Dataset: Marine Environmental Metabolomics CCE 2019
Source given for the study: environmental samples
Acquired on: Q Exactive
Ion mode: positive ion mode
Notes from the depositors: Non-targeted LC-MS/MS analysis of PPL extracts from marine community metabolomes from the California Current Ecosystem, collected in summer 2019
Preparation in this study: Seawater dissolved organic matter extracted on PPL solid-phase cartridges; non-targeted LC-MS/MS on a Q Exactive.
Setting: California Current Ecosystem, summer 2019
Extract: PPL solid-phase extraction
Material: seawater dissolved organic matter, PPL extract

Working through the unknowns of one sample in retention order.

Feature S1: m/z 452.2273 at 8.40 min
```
107.086(37) C8H11+
138.128(71)
255.138(42) C17H19O2+
269.154(40) C18H21O2+
297.149(59)
311.164(36) C20H23O3+
325.143(67)
329.175(54) C20H25O4+
339.159(53)
343.154(50)
357.170(89) C21H25O5+ (C2H9NO3 lost)
371.181(37)
375.181(46) C21H27O6+ (C2H7NO2 lost)
385.163(80)
389.198(45) C22H29O6+ (CH5NO2 lost)
403.178(94) C22H27O7+ (CH7NO lost)
417.186(100)
435.203(75) C23H31O8+ (NH3 lost)
```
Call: Ion formula C23H34NO8+; adduct and structure open. Likely class: Prenol lipids.

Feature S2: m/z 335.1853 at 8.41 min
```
121.065(21) C8H9O+
133.101(17) C10H13+
145.101(17) C11H13+
157.101(17) C12H13+
171.117(21) C13H15+
187.112(19) C13H15O+
215.107(27) C14H15O2+
215.143(17)
229.122(20) C15H17O2+
243.102(18)
243.138(21) C16H19O2+ (C3H8O3 lost)
257.154(21) C17H21O2+ (C2H6O3 lost)
275.128(24) C16H19O4+ (C3H8O lost)
303.159(100)
316.228(21)
316.728(21)
317.175(25)
335.185(65) C19H27O5+ precursor
```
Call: Ion formula C19H27O5+; adduct and structure open.

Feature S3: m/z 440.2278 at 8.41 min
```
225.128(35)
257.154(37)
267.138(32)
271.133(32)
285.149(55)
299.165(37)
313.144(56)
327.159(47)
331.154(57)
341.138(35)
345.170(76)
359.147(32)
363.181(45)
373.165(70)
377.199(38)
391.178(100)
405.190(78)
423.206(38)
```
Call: Likely formula C22H30O8 ([M+NH4]+, ion C22H34NO8+).

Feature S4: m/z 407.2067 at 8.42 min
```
119.086(69) C9H11+
161.096(70) C11H13O+
213.127(75) C15H17O+
224.106(86) C12H16O4+•
227.108(82) C15H15O2+
241.122(94)
255.102(73)
269.118(80)
269.152(82)
297.149(69) C19H21O3+
311.165(86) C20H23O3+ (C2H8O4 lost)
315.160(75) C19H23O4+ (C3H8O3 lost)
329.139(73) C19H21O5+ (C3H10O2 lost)
329.175(91) C20H25O4+ (C2H6O3 lost)
357.170(82) C21H25O5+ (CH6O2 lost)
375.140(72)
389.196(85) C22H29O6+ (H2O lost)
407.211(100) C22H31O7+ precursor
```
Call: Likely formula C22H30O7 ([M+H]+, ion C22H31O7+).

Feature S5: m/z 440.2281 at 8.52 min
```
225.128(31) C16H17O+
243.138(35) C16H19O2+
267.139(37)
271.134(38)
285.149(55)
299.128(32)
299.165(35) C19H23O3+
303.160(33) C18H23O4+
313.144(62) C19H21O4+
327.160(44) C20H23O4+
331.154(56) C19H23O5+
345.170(89) C20H25O5+ (C2H9NO3 lost)
359.149(35) C20H23O6+ (C2H11NO2 lost)
363.182(42) C20H27O6+ (C2H7NO2 lost)
373.165(82) C21H25O6+ (CH9NO2 lost)
391.178(100)
405.190(70)
423.205(44)
```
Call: Likely formula C22H30O8 ([M+NH4]+, ion C22H34NO8+).

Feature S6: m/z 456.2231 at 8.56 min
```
227.107(49) C15H15O2+
241.124(50) C16H17O2+
269.118(49)
287.128(48)
297.112(40)
301.144(58)
315.159(43) C19H23O4+
319.154(45) C18H23O5+
329.139(73) C19H21O5+
347.149(56) C19H23O6+
361.164(69)
365.159(39)
375.143(47)
379.176(51) C20H27O7+ (C2H7NO2 lost)
389.156(58)
407.169(100)
421.179(50)
439.197(48) C22H31O9+ (NH3 lost)
```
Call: Ion formula C22H34NO9+; adduct and structure open.

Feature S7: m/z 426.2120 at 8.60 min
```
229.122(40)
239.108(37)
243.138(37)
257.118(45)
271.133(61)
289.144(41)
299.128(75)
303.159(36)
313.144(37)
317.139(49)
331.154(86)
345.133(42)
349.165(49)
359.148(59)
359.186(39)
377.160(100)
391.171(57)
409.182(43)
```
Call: Likely formula C21H28O8 ([M+NH4]+, ion C21H32NO8+).

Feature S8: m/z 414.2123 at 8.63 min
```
199.112(31) C14H15O+
217.122(33) C14H17O2+
227.107(43) C15H15O2+
231.138(36) C15H19O2+
245.118(52)
259.133(66)
273.112(40)
277.144(31) C16H21O4+
287.128(61) C17H19O4+
301.144(36) C18H21O4+
305.139(53) C17H21O5+
315.123(37) C18H19O5+ (C2H13NO3 lost)
319.154(77) C18H23O5+ (C2H9NO3 lost)
333.134(54) C18H21O6+ (C2H11NO2 lost)
337.165(39) C18H25O6+ (C2H7NO2 lost)
347.149(60) C19H23O6+ (CH9NO2 lost)
365.159(100)
379.173(35)
```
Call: Likely formula C20H28O8 ([M+NH4]+, ion C20H32NO8+).

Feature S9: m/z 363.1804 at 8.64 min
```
143.070(56) C7H11O3+
145.101(57) C11H13+
157.101(54) C12H13+
183.117(52) C14H15+
211.112(47) C15H15O+
225.128(70) C16H17O+
229.122(58) C15H17O2+
243.101(49)
243.138(72) C16H19O2+
253.123(48) C17H17O2+
257.154(68) C17H21O2+
271.133(68) C17H19O3+ (C3H8O3 lost)
285.148(100)
303.159(66)
313.143(55)
331.154(70) C19H23O5+ (CH4O lost)
345.169(73)
363.180(97) C20H27O6+ precursor
```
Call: Likely formula C20H26O6 ([M+H]+, ion C20H27O6+).

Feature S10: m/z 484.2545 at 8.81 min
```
101.060(100) C5H9O2+
109.065(8) C7H9O+
135.081(9) C9H11O+
255.138(8) C17H19O2+
269.118(8)
315.123(9)
329.138(9)
339.159(8)
357.171(10) C21H25O5+
371.186(11) C22H27O5+
375.142(11)
385.163(9)
389.152(10)
389.203(8)
407.163(9)
417.194(13)
435.160(8)
435.203(12) C23H31O8+ (CH7NO lost)
```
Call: Likely formula C24H34O9 ([M+NH4]+, ion C24H38NO9+). A better scan would help confirm this.

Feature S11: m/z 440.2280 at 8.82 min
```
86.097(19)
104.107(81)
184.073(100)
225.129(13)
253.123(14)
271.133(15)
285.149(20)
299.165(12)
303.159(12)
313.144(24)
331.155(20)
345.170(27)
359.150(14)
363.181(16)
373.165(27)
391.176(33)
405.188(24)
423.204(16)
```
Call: Ranked ion formulas (unconfirmed): C22H34NO8+ 0.88. Under C22H34NO8+: fragments: 423.204 C22H31O8+, 391.176 C21H27O7+, 373.165 C21H25O6+, 363.181 C20H27O6+, 359.150 C20H23O6+, 345.170 C20H25O5+, 331.155 C19H23O5+, 313.144 C19H21O4+, 299.165 C19H23O3+, 225.129 C16H17O+. Precursor loses NH3 to 423.204.

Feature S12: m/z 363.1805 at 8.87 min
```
157.101(44) C12H13+
171.117(46) C13H15+
197.133(61) C15H17+
211.112(50) C15H15O+
215.106(44) C14H15O2+
225.128(56) C16H17O+
229.122(44)
239.143(44) C17H19O+
243.138(80) C16H19O2+
257.154(65) C17H21O2+
267.138(45) C18H19O2+ (C2H8O4 lost)
271.133(55) C17H19O3+ (C3H8O3 lost)
285.149(96) C18H21O3+ (C2H6O3 lost)
303.160(68) C18H23O4+ (C2H4O2 lost)
313.143(49)
331.154(67) C19H23O5+ (CH4O lost)
345.170(63) C20H25O5+ (H2O lost)
363.180(100) C20H27O6+ precursor
```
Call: Likely formula C20H26O6 ([M+H]+, ion C20H27O6+).

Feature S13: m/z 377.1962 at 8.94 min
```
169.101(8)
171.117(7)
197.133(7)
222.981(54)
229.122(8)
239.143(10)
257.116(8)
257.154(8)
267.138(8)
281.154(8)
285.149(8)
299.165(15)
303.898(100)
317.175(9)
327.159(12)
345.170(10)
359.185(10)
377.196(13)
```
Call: Ion formula C21H29O6+; adduct and structure open. May be an in-source fragment. Some main peaks are unassigned, so the spectrum may be mixed.

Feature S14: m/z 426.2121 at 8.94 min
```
104.107(69)
211.112(39) C15H15O+
239.107(36)
243.138(38) C16H19O2+
257.117(44)
271.133(59)
289.144(42) C17H21O4+
299.128(55) C18H19O4+
317.139(72) C18H21O5+
331.154(61)
331.191(35) C20H27O4+ (CH5NO4 lost)
345.133(51)
349.165(58) C19H25O6+ (C2H7NO2 lost)
359.148(51)
359.186(39)
377.159(100)
391.170(42)
409.182(45)
```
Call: Ion formula C21H32NO8+; adduct and structure open.

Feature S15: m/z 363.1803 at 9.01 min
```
81.071(42) C6H9+
107.086(35) C8H11+
119.086(37) C9H11+
157.101(39) C12H13+
171.117(45) C13H15+
197.133(46) C15H17+
211.112(41) C15H15O+
225.127(47) C16H17O+
229.122(47) C15H17O2+
243.138(63) C16H19O2+
253.123(46) C17H17O2+
257.154(49) C17H21O2+
271.133(50) C17H19O3+ (C3H8O3 lost)
285.149(79) C18H21O3+ (C2H6O3 lost)
303.159(54) C18H23O4+ (C2H4O2 lost)
331.154(63) C19H23O5+ (CH4O lost)
345.170(47)
363.180(100) C20H27O6+ precursor
```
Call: Likely formula C20H26O6 ([M+H]+, ion C20H27O6+).

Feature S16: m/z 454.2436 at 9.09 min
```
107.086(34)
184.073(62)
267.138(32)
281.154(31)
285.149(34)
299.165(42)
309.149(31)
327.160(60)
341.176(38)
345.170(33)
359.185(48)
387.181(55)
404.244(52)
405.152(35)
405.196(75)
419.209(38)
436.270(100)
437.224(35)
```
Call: Precursor loses H2O + NH3 to 419.209. Small ions: 107.086 C8H11+.

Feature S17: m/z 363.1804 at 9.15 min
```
119.086(45) C9H11+
129.055(56) C6H9O3+
171.117(45) C13H15+
183.117(54) C14H15+
197.132(60) C15H17+
215.107(55) C14H15O2+
225.127(61) C16H17O+
229.123(57) C15H17O2+
243.138(84) C16H19O2+
257.154(49) C17H21O2+
271.134(66) C17H19O3+ (C3H8O3 lost)
285.149(100) C18H21O3+ (C2H6O3 lost)
303.160(68) C18H23O4+ (C2H4O2 lost)
313.144(57) C19H21O4+ (CH6O2 lost)
331.155(73) C19H23O5+ (CH4O lost)
345.170(58) C20H25O5+ (H2O lost)
345.207(49)
363.179(86) C20H27O6+ precursor
```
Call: Likely formula C20H26O6 ([M+H]+, ion C20H27O6+).

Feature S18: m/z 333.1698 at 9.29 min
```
98.985(97)
133.101(33) C10H13+
157.101(33) C12H13+
159.117(32) C12H15+
171.117(47) C13H15+
185.133(38) C14H17+
199.112(42) C14H15O+
213.128(61) C15H17O+
227.107(37) C15H15O2+
227.143(38) C16H19O+
241.122(48) C16H17O2+ (C3H8O3 lost)
255.138(59) C17H19O2+ (C2H6O3 lost)
259.134(40) C16H19O3+ (C3H6O2 lost)
273.149(48) C17H21O3+ (C2H4O2 lost)
301.143(53)
315.159(48)
315.196(53)
333.169(100) C19H25O5+ precursor
```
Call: Ion formula C19H25O5+; adduct and structure open.

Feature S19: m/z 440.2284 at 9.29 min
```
145.086(39) C7H13O3+
243.139(36) C16H19O2+
253.123(35)
271.133(48)
285.149(52)
299.128(54)
303.160(41) C18H23O4+
313.144(70) C19H21O4+
331.154(63) C19H23O5+
341.139(35) C20H21O5+ (C2H13NO3 lost)
345.170(63) C20H25O5+ (C2H9NO3 lost)
349.165(50) C19H25O6+ (C3H9NO2 lost)
359.148(53)
363.180(36) C20H27O6+ (C2H7NO2 lost)
373.165(60) C21H25O6+ (CH9NO2 lost)
391.175(100)
405.188(39)
423.201(39)
```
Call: Likely formula C22H30O8 ([M+NH4]+, ion C22H34NO8+).

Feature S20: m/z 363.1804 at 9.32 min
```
171.117(48) C13H15+
173.096(45) C12H13O+
183.117(52) C14H15+
197.133(47) C15H17+
211.112(51) C15H15O+
225.128(64) C16H17O+
229.123(45) C15H17O2+
243.138(68) C16H19O2+
253.122(50)
257.154(57) C17H21O2+
271.133(55) C17H19O3+ (C3H8O3 lost)
285.149(79) C18H21O3+ (C2H6O3 lost)
285.185(45) C19H25O2+ (CH2O4 lost)
303.160(57) C18H23O4+ (C2H4O2 lost)
313.180(60)
331.156(67) C19H23O5+ (CH4O lost)
345.207(51)
363.180(100) C20H27O6+ precursor
```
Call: Likely formula C20H26O6 ([M+H]+, ion C20H27O6+).

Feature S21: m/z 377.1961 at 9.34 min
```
119.086(67) C9H11+
123.081(59) C8H11O+
157.101(52) C12H13+
197.133(54) C15H17+
211.112(52) C15H15O+
211.133(51) C12H19O3+
225.128(57) C16H17O+
239.144(64) C17H19O+
257.154(58) C17H21O2+
271.169(52)
285.112(52)
285.149(80) C18H21O3+ (C3H8O3 lost)
299.164(89)
317.175(63)
327.159(70) C20H23O4+ (CH6O2 lost)
345.169(93)
359.185(56)
377.196(100) C21H29O6+ precursor
```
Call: Likely formula C21H28O6 ([M+H]+, ion C21H29O6+).

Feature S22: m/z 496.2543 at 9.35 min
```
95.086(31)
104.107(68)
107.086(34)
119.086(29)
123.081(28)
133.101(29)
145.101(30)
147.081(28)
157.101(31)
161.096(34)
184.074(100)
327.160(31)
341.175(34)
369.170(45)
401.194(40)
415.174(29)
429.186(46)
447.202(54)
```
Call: Small ions: 145.101 C11H13+, 123.081 C8H11O+, 119.086 C9H11+, 107.086 C8H11+, 104.107 C5H14NO+, 95.086 C7H11+. Possible markers: 104.107 (choline).

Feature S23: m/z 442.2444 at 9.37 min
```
119.086(51) C9H11+
173.096(38) C12H13O+
241.124(45) C16H17O2+
255.138(53)
269.154(37)
273.147(46)
287.164(50)
297.149(39) C19H21O3+
301.144(55)
315.159(81) C19H23O4+
333.170(50) C19H25O5+
343.154(56) C20H23O5+ (C2H13NO3 lost)
347.186(66) C20H27O5+ (C2H9NO3 lost)
361.165(73) C20H25O6+ (C2H11NO2 lost)
375.181(86) C21H27O6+ (CH9NO2 lost)
393.152(41)
393.196(100)
407.209(44)
```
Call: Likely formula C22H32O8 ([M+NH4]+, ion C22H36NO8+).

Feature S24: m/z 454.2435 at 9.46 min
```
95.086(39) C7H11+
107.086(38) C8H11+
121.102(38) C9H13+
253.123(38)
257.154(39) C17H21O2+
285.149(40)
295.133(44)
299.165(55)
327.159(66) C20H23O4+
341.175(39) C21H25O4+
345.170(54) C20H25O5+
355.155(44) C21H23O5+ (C2H13NO3 lost)
359.186(73) C21H27O5+ (C2H9NO3 lost)
373.165(48) C21H25O6+ (C2H11NO2 lost)
377.196(39) C21H29O6+ (C2H7NO2 lost)
387.178(65)
405.194(100)
419.205(43)
```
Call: Likely formula C23H32O8 ([M+NH4]+, ion C23H36NO8+).

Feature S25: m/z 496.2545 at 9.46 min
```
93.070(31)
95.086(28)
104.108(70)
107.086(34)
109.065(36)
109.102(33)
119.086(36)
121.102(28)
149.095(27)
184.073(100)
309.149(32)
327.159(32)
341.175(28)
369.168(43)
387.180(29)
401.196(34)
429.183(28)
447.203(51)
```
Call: Small ions: 121.102 C9H13+, 119.086 C9H11+, 109.102 C8H13+, 109.065 C7H9O+, 107.086 C8H11+, 104.108 C5H14NO+, 95.086 C7H11+, 93.070 C7H9+. Possible markers: 104.108 (choline).
